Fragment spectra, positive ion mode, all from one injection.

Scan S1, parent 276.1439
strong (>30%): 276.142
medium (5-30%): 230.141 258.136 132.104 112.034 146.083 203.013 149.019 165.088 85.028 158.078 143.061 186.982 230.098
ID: Ion formula C12H22NO6+; adduct and structure open. This scan alone may not settle the call. Observed at 26 s.

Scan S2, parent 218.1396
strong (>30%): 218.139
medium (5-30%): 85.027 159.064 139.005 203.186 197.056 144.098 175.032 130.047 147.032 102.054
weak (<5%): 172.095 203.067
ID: Ion formula C10H20NO4+; adduct and structure open. Observed at 28 s.

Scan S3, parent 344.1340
strong (>30%): 182.080 [C9H12NO3+ (loss of C6H10O5)] 224.090 [C11H14NO4+ (loss of C4H8O4)] 308.115 [C15H18NO6+ (loss of 2 H2O)] 165.051 344.134 [C15H22NO8+ (precursor)] 326.120 [C15H20NO7+ (loss of H2O)]
medium (5-30%): 327.124 85.030 [C4H5O2+] 281.123 136.075 [C8H10NO+] 342.003 324.123 91.052 160.070
ID: Ion formula probably C15H22NO8+. (p = 0.59). Observed at 31 s.

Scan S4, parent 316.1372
strong (>30%): 196.094 [C8H15NNaO3+ (loss of C4H8O4)] 316.139 [C12H23NNaO7+ (precursor)] 143.031 [C4H8NaO4+ (loss of C8H15NO3)]
medium (5-30%): 182.041 [C6H9NNaO4+ (loss of C6H14O3)] 257.081 136.047 255.136 298.896 152.983 243.083 [C9H16NaO6+ (loss of C3H7NO)] 154.096 197.093 289.056 134.047
ID: Ion formula probably C12H23NNaO7+. This scan alone may not settle the call. (p = 0.87). Observed at 34 s.

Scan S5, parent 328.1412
strong (>30%): 310.131 [C15H20NO6+ (loss of H2O)] 166.085 [C9H12NO2+ (loss of C6H10O5)] 152.067 311.135
medium (5-30%): 120.079 [C8H10N+] 264.124 [C14H18NO4+ (loss of CH2O2 + H2O)] 153.077 [C5H13O5+ (loss of C10H9NO2)] 328.139 [C15H22NO7+ (precursor)] 293.116 145.054 143.016 213.035 244.112 269.045
ID: Ion formula probably C15H22NO7+. (p = 0.53). Observed at 41 s.

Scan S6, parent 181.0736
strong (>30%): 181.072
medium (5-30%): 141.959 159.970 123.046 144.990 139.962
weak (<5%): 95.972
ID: Ion formula probably C7H9N4O2+. This scan alone may not settle the call. Observed at 68 s.

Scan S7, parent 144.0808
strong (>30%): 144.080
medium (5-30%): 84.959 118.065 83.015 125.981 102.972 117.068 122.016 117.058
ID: Ion formula probably C10H10N+. This scan alone may not settle the call. Observed at 81 s.

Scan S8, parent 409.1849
strong (>30%): 188.071 [C11H10NO2+] 205.099
medium (5-30%): 192.078 [C9H10N3O2+] 341.234 338.950 243.043 290.894
ID: Ion formula probably C22H25N4O4+. This scan alone may not settle the call. (p = 0.72). Observed at 86 s.

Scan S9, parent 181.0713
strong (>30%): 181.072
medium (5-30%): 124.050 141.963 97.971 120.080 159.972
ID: Ion formula probably C7H9N4O2+. Observed at 97 s.

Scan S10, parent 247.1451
strong (>30%): 188.070 [C11H10NO2+ (loss of C3H9N)]
medium (5-30%): 190.079 203.012 205.050 157.965 232.061
ID: Ion formula C14H19N2O2+; adduct and structure open. This scan alone may not settle the call. (p = 0.98). Observed at 118 s.

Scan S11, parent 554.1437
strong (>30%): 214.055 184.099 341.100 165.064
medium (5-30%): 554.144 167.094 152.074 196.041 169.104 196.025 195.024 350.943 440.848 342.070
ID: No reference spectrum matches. Tentative formulas, best first: C23H28N3O11S+, score 0.08. Observed at 125 s.

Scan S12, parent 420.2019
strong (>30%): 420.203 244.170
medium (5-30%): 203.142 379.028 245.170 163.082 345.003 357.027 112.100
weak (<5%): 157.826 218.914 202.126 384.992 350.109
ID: Ion formula probably C22H30NO7+. This scan alone may not settle the call. Observed at 129 s.

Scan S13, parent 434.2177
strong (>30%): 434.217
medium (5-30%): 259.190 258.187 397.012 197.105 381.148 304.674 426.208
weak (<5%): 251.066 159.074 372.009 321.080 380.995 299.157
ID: Likely formula C23H31NO7 ([M+H]+, ion C23H32NO7+). Observed at 131 s.

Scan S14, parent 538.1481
strong (>30%): 198.059 151.099
medium (5-30%): 168.101 [C9H14NO2+] 199.061 180.051 [C5H10NO6+] 341.101 538.152 [C23H28N3O10S+ (precursor)] 161.945 511.014 342.100 254.118 152.098
weak (<5%): 136.073 146.058 [C9H8NO+]
ID: Ion formula probably C23H28N3O10S+. (p = 0.58). Observed at 132 s.

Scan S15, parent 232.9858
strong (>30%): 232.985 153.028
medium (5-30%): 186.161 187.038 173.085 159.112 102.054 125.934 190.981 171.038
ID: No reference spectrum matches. No confident formula. Mass differences fit SO3 to 153.028. Observed at 137 s.

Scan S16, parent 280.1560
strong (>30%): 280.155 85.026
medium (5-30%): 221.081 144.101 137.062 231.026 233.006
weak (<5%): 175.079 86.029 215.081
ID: Ion formula probably C15H22NO4+. This scan alone may not settle the call. Observed at 141 s.

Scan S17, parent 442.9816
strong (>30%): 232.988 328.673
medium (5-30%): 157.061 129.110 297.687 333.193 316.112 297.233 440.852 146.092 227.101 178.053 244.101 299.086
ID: Reads as inorganic or metal-containing ion. This scan alone may not settle the call. (p = 0.77). Observed at 142 s.

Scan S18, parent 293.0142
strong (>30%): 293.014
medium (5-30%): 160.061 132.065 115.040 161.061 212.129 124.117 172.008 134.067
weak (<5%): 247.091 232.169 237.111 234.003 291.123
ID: Ion formula C9H10N4NaO2S2+; adduct and structure open. Another ion of the same compound would help confirm this. Observed at 148 s.

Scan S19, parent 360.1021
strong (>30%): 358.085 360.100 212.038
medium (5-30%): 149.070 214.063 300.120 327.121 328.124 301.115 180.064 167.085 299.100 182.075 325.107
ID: Ion formula C17H18N3O4S+; adduct and structure open. This scan alone may not settle the call. Observed at 155 s.

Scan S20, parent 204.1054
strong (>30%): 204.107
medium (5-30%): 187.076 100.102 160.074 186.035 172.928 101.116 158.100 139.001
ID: Ion formula probably C9H18NO2S+. This scan alone may not settle the call. Observed at 159 s.

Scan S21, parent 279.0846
strong (>30%): 279.084 [C12H16NaO6+ (precursor)] 261.074 [C12H14NaO5+ (loss of H2O)]
medium (5-30%): 179.070 [C10H11O3+ (loss of C2H5NaO3)]
weak (<5%): 248.047 217.074 171.125 239.049 241.069 262.061 257.064 234.051 253.063 277.048 223.068
ID: Ion formula probably C12H16NaO6+. This scan alone may not settle the call. (p = 0.75). Observed at 162 s.

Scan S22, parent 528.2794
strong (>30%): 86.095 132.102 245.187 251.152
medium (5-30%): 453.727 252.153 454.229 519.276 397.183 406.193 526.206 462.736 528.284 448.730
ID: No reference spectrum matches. No confident formula. Fragments with one fitting formula: 86.095 C5H12N+. Observed at 169 s.

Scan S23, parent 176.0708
strong (>30%): 130.065 [C9H8N+ (loss of CH2O2)] 176.070 [C10H10NO2+ (precursor)]
medium (5-30%): 131.067 168.019
weak (<5%): 134.003
ID: Tentatively Indole-3-acetic acid, O=C(O)Cc1c[nH]c2ccccc12 or a related isomer (C10H9NO2, [M+H]+). (p = 0.51). Observed at 170 s.
Possible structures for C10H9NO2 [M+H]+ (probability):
38% Indole-3-acetic acid, O=C(O)Cc1c[nH]c2ccccc12
3% 1H-indol-3-ylmethyl formate, O=COCc1c[nH]c2ccccc12
59% not listed

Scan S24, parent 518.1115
strong (>30%): 518.116 [C24H22ClFN3O7+ (precursor)] 324.073 342.085
medium (5-30%): 344.079 326.064 343.083 459.198 257.109 317.102 435.195 273.131 169.068 [C9H10FO2+] 272.134 287.077
ID: Likely formula C24H21ClFN3O7 ([M+H]+, ion C24H22ClFN3O7+). (p = 0.74). Observed at 170 s.
Possible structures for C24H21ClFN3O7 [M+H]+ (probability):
39% 1-hydroxymidazolam beta-glucuronide, O=C(O)C1OC(OCc2ncc3n2-c2ccc(Cl)cc2C(c2ccccc2F)=NC3)C(O)C(O)C1O
21% 4-hydroxymidazolam beta-glucuronide, Cc1ncc2n1-c1ccc(Cl)cc1C(c1ccccc1F)=NC2OC1OC(C(=O)O)C(O)C(O)C1O
7% O=C(O)C1OC(OCc2cnc3n2-c2ccc(Cl)cc2C(c2ccccc2F)=NC3)C(O)C(O)C1O
33% not listed

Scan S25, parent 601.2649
strong (>30%): 601.265 [C33H37N4O7+ (precursor)] 301.119 301.157 255.113 [C15H15N2O2+]
medium (5-30%): 411.163 285.125 299.141 300.144 [C14H22NO6+] 545.797 598.307 227.117 [C14H15N2O+] 426.217 302.120 302.163
ID: Likely formula C33H36N4O7 ([M+H]+, ion C33H37N4O7+). This scan alone may not settle the call. (p = 0.87). Observed at 171 s.

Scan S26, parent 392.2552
strong (>30%): 199.180 [C11H23N2O+ (loss of C10H11NO3)]
medium (5-30%): 227.177 [C12H23N2O2+ (loss of C9H11NO2)] 349.008 279.172 86.095 [C5H12N+] 200.185 225.114 [C12H17O4+ (loss of C9H17N3)] 392.257 [C21H34N3O4+ (precursor)] 361.013 228.181 120.067 152.985 173.132 [C13H17+] 282.074
ID: Ion formula probably C21H34N3O4+. This scan alone may not settle the call. (p = 0.73). Observed at 174 s.
Possible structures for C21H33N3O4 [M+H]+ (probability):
21% Leu-Leu-Phe, CC(C)CC(N)C(=O)NC(CC(C)C)C(=O)NC(Cc1ccccc1)C(=O)O
10% Leu-Ile-Phe, CCC(C)C(NC(=O)C(N)CC(C)C)C(=O)NC(Cc1ccccc1)C(=O)O
6% Ile-Leu-Phe, CCC(C)C(N)C(=O)NC(CC(C)C)C(=O)NC(Cc1ccccc1)C(=O)O
4% Ile-Ile-Phe, CCC(C)C(N)C(=O)NC(C(=O)NC(Cc1ccccc1)C(=O)O)C(C)CC
3% CCCCC(N)C(=O)NC(CC(C)C)C(=O)NC(Cc1ccccc1)C(=O)O
56% not listed

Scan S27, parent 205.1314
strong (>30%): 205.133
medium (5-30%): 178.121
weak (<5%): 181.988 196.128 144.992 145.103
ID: Ion formula C10H18N2NaO+; adduct and structure open. This scan alone may not settle the call. Observed at 180 s.

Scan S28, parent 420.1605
strong (>30%): 299.140
medium (5-30%): 300.138 271.143 [C16H19N2O2+ (loss of C4H7NO3S)] 238.110 284.110 [C17H18NOS+ (loss of C3H8N2O4)] 418.141
weak (<5%): 120.114 [C4H14N3O+] 115.988 234.128
ID: Likely formula C20H25N3O5S ([M+H]+, ion C20H26N3O5S+). This scan alone may not settle the call. (p = 0.72). Observed at 181 s.

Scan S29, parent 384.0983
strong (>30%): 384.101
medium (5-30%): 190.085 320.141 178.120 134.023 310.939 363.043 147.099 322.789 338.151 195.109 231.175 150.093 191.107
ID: Ion formula C17H19N3NaO4S+; adduct and structure open. Another ion of the same compound would help confirm this. Observed at 182 s.

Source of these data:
Organism: Homo sapiens
MS platform: maXis
Preparation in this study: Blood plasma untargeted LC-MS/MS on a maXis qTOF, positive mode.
This injection: material: blood plasma; time: 300 min after dosing; method: LC-MS/MS positive mode maXis; clinical group: after antibiotics; treatment: probe drugs (omeprazole, dextromethorphan, caffeine, midazolam)
Title: INN - Drug Metabolism Blood
